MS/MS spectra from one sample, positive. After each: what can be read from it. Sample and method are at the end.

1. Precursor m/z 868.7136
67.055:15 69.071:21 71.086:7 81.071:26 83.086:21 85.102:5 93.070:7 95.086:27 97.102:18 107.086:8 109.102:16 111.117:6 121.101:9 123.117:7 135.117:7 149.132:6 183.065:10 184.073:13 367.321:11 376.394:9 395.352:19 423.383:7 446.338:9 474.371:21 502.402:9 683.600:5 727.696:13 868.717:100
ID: Ion formula probably C51H99NO7P+. Another ion of the same compound would help confirm this. Retention time: 21.7 min.
Annotated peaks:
- 67.055 C5H7+
- 69.071 C5H9+
- 71.086 C5H11+
- 81.071 C6H9+
- 83.086 C6H11+
- 85.102 C6H13+
- 93.070 C7H9+
- 95.086 C7H11+
- 97.102 C7H13+
- 107.086 C8H11+
- 109.102 C8H13+
- 111.117 C8H15+
- 121.101 C9H13+
- 123.117 C9H15+
- 135.117 C10H15+
- 149.132 C11H17+
- 183.065 C9H11O4+
- 367.321 C23H43O3+
- 376.394 C26H50N+
- 474.371 C26H53NO4P+
- 502.402 C28H57NO4P+
- 868.717 C51H99NO7P+ (precursor)

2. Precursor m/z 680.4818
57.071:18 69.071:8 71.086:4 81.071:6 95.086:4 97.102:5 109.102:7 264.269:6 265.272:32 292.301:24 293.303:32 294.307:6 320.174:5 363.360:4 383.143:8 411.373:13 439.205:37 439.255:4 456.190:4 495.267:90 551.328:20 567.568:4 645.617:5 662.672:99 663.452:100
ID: Ion formula probably C42H67NO4P+. This scan alone may not settle the call. Retention time: 21.7 min.

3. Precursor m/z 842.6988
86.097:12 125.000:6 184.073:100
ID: The ion is C49H97NO7P+. Class: Glycerophospholipids. This scan alone may not settle the call. Retention time: 21.7 min.
Annotated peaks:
- 86.097 C5H12N+
- 125.000 C2H6O4P+

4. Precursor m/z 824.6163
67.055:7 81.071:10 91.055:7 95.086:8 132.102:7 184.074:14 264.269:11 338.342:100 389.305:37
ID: Tentatively CCCCCC=CCC=CCC=CCC=CCCCCCC(=O)OCC(O)COP(=O)(O)OCCNC(=O)CCCCCCCCCCCCCCCCCCC or a related isomer (C47H86NO8P, [M+H]+). Retention time: 21.7 min.
Candidates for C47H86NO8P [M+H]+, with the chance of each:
- CCCCCC=CCC=CCC=CCC=CCCCCCC(=O)OCC(O)COP(=O)(O)OCCNC(=O)CCCCCCCCCCCCCCCCCCC (0.53)
- something else (0.47)
Annotated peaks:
- 67.055 C5H7+
- 81.071 C6H9+
- 91.055 C7H7+
- 95.086 C7H11+
- 132.102 C6H14NO2+
- 264.269 C18H34N+
- 338.342 C22H44NO+

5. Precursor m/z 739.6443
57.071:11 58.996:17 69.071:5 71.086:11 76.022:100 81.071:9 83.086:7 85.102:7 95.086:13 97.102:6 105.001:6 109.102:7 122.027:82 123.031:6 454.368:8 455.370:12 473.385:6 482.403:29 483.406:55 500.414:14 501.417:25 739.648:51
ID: Low-mass fragments fit 109.102 C8H13+, 97.102 C7H13+, 95.086 C7H11+, 85.102 C6H13+, 83.086 C6H11+, 81.071 C6H9+, 71.086 C5H11+, 57.071 C4H9+. No confident formula. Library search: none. Retention time: 21.7 min.

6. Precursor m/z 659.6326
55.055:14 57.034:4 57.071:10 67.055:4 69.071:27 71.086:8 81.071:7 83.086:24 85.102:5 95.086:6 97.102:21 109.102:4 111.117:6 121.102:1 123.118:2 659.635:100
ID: Ion formula probably C44H83O3+. Retention time: 21.7 min.
Annotated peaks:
- 55.055 C4H7+
- 57.034 C3H5O+
- 57.071 C4H9+
- 67.055 C5H7+
- 69.071 C5H9+
- 71.086 C5H11+
- 81.071 C6H9+
- 83.086 C6H11+
- 85.102 C6H13+
- 95.086 C7H11+
- 97.102 C7H13+
- 109.102 C8H13+
- 111.117 C8H15+
- 121.102 C9H13+
- 123.118 C9H15+
- 659.635 C44H83O3+ (precursor)

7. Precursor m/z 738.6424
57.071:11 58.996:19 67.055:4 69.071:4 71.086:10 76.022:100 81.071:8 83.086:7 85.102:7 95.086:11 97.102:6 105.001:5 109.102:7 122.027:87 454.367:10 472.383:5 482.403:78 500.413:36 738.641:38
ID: Low-mass fragments fit 109.102 C8H13+, 97.102 C7H13+, 95.086 C7H11+, 85.102 C6H13+, 83.086 C6H11+, 81.071 C6H9+, 71.086 C5H11+. No confident formula. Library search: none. Retention time: 21.7 min.

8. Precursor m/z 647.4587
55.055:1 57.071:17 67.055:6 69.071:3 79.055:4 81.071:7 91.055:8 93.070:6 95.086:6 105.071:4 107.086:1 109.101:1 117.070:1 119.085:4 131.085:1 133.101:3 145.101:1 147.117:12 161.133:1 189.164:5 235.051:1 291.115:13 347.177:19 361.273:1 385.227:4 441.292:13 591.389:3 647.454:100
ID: Low-mass fragments fit 161.133 C12H17+, 147.117 C11H15+, 133.101 C10H13+, 109.101 C8H13+, 107.086 C8H11+, 105.071 C8H9+, 95.086 C7H11+, 93.070 C7H9+, 91.055 C7H7+, 81.071 C6H9+, 79.055 C6H7+, 69.071 C5H9+, 67.055 C5H7+, 55.055 C4H7+. Often a marker: 91.055 (benzyl or tropylium); isomers are possible. No confident formula. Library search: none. Retention time: 21.8 min.

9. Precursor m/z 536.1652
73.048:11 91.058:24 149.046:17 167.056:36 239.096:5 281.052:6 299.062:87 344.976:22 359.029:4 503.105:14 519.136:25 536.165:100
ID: Likely siloxane background ion. Retention time: 21.8 min.

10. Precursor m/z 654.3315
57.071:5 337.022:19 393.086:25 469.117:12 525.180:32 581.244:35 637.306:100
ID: [M+NH4]+ of C33H50O8P2; best candidate, uncertain: CC(C)(C)c1ccc(OP2(=O)OCC3(CO2)COP(=O)(Oc2ccc(C(C)(C)C)cc2C(C)(C)C)OC3)c(C(C)(C)C)c1. Retention time: 21.8 min.
Candidates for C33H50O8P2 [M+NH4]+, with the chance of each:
- CC(C)(C)c1ccc(OP2(=O)OCC3(CO2)COP(=O)(Oc2ccc(C(C)(C)C)cc2C(C)(C)C)OC3)c(C(C)(C)C)c1 (0.65)
- something else (0.35)
Annotated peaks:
- 57.071 C4H9+
- 525.180 C25H35O8P2+
- 581.244 C29H43O8P2+ (C4H11N lost)
- 637.306 C33H51O8P2+ (NH3 lost)

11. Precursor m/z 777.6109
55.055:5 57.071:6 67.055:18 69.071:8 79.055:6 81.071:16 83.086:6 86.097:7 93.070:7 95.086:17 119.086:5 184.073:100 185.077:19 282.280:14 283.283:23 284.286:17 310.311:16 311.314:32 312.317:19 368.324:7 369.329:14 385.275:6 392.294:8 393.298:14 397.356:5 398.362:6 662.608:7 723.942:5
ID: Probably PC 34:1, C42H82NO8P, as [M+NH4]+. Retention time: 21.8 min.
Annotated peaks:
- 55.055 C4H7+
- 57.071 C4H9+
- 67.055 C5H7+
- 69.071 C5H9+
- 79.055 C6H7+
- 81.071 C6H9+
- 83.086 C6H11+
- 86.097 C5H12N+
- 93.070 C7H9+
- 95.086 C7H11+
- 119.086 C9H11+
- 282.280 C18H36NO+
- 310.311 C20H40NO+
- 385.275 C25H37O3+
- 392.294 C20H43NO4P+

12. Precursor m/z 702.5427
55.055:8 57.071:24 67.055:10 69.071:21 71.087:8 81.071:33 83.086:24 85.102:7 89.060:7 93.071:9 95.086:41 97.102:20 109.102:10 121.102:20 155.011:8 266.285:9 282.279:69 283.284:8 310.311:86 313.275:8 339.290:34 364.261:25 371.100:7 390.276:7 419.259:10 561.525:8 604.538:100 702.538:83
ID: Low-mass fragments fit 121.102 C9H13+, 109.102 C8H13+, 97.102 C7H13+, 95.086 C7H11+, 93.071 C7H9+, 89.060 C4H9O2+, 85.102 C6H13+, 83.086 C6H11+, 81.071 C6H9+, 69.071 C5H9+, 67.055 C5H7+. No confident formula. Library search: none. Retention time: 21.8 min.

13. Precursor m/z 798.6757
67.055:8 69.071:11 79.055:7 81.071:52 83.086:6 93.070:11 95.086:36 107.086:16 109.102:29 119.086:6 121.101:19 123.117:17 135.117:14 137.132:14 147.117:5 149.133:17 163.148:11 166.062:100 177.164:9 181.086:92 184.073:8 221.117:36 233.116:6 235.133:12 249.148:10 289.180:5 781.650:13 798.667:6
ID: Low-mass fragments fit 163.148 C12H19+, 149.133 C11H17+, 147.117 C11H15+, 137.132 C10H17+, 135.117 C10H15+, 123.117 C9H15+, 121.101 C9H13+, 119.086 C9H11+, 109.102 C8H13+, 107.086 C8H11+, 95.086 C7H11+, 93.070 C7H9+, 83.086 C6H11+, 81.071 C6H9+, 79.055 C6H7+, 69.071 C5H9+, 67.055 C5H7+. No confident formula. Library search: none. Retention time: 21.8 min.

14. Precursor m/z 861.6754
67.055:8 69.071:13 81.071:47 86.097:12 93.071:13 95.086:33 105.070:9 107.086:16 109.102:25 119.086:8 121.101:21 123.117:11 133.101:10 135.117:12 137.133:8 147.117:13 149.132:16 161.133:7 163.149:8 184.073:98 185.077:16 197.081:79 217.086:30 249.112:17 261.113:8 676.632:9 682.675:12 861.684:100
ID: Low-mass fragments fit 163.149 C12H19+, 161.133 C12H17+, 147.117 C11H15+, 137.133 C10H17+, 133.101 C10H13+, 123.117 C9H15+, 121.101 C9H13+, 119.086 C9H11+, 109.102 C8H13+, 107.086 C8H11+, 105.070 C8H9+, 95.086 C7H11+, 93.071 C7H9+, 86.097 C5H12N+, 81.071 C6H9+, 69.071 C5H9+, 67.055 C5H7+. No confident formula. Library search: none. Retention time: 21.8 min.

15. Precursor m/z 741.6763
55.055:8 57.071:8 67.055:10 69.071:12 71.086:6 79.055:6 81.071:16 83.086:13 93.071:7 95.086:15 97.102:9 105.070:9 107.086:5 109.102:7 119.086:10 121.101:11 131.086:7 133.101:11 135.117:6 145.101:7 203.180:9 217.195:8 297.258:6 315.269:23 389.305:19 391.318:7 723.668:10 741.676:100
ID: Ion formula probably C49H89O4+. Retention time: 21.8 min.
Annotated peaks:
- 55.055 C4H7+
- 57.071 C4H9+
- 67.055 C5H7+
- 69.071 C5H9+
- 71.086 C5H11+
- 79.055 C6H7+
- 81.071 C6H9+
- 83.086 C6H11+
- 93.071 C7H9+
- 95.086 C7H11+
- 97.102 C7H13+
- 105.070 C8H9+
- 107.086 C8H11+
- 109.102 C8H13+
- 119.086 C9H11+
- 121.101 C9H13+
- 131.086 C10H11+
- 133.101 C10H13+
- 135.117 C10H15+
- 145.101 C11H13+
- 203.180 C15H23+
- 297.258 C22H33+
- 315.269 C22H35O+
- 389.305 C25H41O3+
- 723.668 C49H87O3+ (H2O lost)
- 741.676 C49H89O4+ (precursor)

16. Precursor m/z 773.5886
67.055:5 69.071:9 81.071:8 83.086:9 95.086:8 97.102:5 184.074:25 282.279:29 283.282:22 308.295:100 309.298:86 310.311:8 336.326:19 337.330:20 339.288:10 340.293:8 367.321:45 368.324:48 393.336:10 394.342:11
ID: Low-mass fragments fit 97.102 C7H13+, 95.086 C7H11+, 83.086 C6H11+, 81.071 C6H9+, 67.055 C5H7+. No confident formula. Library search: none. Retention time: 21.8 min.

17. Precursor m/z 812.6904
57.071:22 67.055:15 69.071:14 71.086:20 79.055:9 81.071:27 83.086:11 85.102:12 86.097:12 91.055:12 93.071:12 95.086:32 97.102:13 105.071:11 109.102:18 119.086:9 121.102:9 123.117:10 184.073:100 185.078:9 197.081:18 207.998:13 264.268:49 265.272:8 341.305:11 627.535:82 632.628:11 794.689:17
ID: Low-mass fragments fit 123.117 C9H15+, 121.102 C9H13+, 119.086 C9H11+, 109.102 C8H13+, 105.071 C8H9+, 97.102 C7H13+, 95.086 C7H11+, 93.071 C7H9+, 91.055 C7H7+, 86.097 C5H12N+, 85.102 C6H13+, 83.086 C6H11+, 81.071 C6H9+, 79.055 C6H7+, 71.086 C5H11+, 69.071 C5H9+, 67.055 C5H7+, 57.071 C4H9+. No confident formula. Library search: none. Retention time: 21.8 min.

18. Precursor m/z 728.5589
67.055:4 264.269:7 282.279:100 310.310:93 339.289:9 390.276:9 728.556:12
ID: Probably PE O-36:3, C41H78NO7P, as [M+H]+. Retention time: 21.8 min.
Annotated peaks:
- 67.055 C5H7+
- 264.269 C18H34N+
- 282.279 C18H36NO+
- 310.310 C20H40NO+
- 728.556 C41H79NO7P+ (precursor)

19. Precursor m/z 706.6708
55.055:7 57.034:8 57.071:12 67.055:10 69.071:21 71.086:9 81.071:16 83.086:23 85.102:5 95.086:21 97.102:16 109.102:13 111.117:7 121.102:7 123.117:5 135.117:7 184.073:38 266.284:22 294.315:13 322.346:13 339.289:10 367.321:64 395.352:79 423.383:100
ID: Tentative formulas, best first: C45H88NO4+ (score 0.87, explains 82%). Assuming C45H88NO4+: main product ions: 423.383 C27H51O3+, 395.352 C25H47O3+, 367.321 C23H43O3+, 339.289 C21H39O3+, 266.284 C18H36N+, 135.117 C10H15+, 123.117 C9H15+, 121.102 C9H13+, 111.117 C8H15+, 109.102 C8H13+, 97.102 C7H13+, 95.086 C7H11+, 85.102 C6H13+, 83.086 C6H11+, 81.071 C6H9+, 71.086 C5H11+, 69.071 C5H9+, 67.055 C5H7+, 57.071 C4H9+, 57.034 C3H5O+, 55.055 C4H7+. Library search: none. Retention time: 21.8 min.

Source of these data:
Organism or sample type: Mus musculus
Instrument: Q Exactive
Preparation in this study: Mouse whole brain chloroform lipid extract diluted 3x; reverse phase LC, Q Exactive, positive electrospray, MS/MS with inclusion list at several collision energies.
Sample: extract: chloroform lipid extract, 3x diluted; genotype: wild type; material: whole brain; method: reverse phase LC, Q Exactive, positive mode
Dataset: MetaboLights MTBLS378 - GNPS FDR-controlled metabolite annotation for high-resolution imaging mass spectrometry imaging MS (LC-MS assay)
Tags: GNPS Metabolomics MetaboLights
